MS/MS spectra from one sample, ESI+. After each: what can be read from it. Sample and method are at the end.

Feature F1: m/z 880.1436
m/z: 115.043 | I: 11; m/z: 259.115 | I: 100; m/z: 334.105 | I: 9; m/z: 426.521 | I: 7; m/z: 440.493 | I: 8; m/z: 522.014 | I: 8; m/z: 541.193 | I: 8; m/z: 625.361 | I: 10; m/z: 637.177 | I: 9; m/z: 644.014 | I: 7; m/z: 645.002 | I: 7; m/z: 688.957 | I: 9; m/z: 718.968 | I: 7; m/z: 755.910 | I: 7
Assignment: Best ion formula, uncertain: C26H41N7O19P3S+. Retention 146 s.
Peak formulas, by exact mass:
- 718.968 = C20H22N2O19P3S+

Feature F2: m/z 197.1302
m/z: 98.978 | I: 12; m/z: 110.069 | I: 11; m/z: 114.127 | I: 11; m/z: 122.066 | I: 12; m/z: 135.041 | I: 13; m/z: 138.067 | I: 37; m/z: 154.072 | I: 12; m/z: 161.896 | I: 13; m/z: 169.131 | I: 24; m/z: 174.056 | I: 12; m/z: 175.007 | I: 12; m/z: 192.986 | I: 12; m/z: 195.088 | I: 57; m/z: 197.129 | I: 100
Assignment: Fragments with one fitting formula: 114.127 C7H16N+. Retention 148 s.

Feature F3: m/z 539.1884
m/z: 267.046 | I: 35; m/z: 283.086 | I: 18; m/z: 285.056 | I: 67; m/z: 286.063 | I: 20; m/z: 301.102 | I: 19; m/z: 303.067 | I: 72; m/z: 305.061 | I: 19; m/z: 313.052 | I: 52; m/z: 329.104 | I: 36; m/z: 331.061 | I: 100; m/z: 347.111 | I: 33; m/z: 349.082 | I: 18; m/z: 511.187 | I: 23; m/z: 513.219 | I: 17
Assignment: Mass differences fit CO to 511.187. Retention 141 s.

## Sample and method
Source given for the study: mixed oral bacterial isolates
Acquired on: maXis
Material: biofilm extract
Data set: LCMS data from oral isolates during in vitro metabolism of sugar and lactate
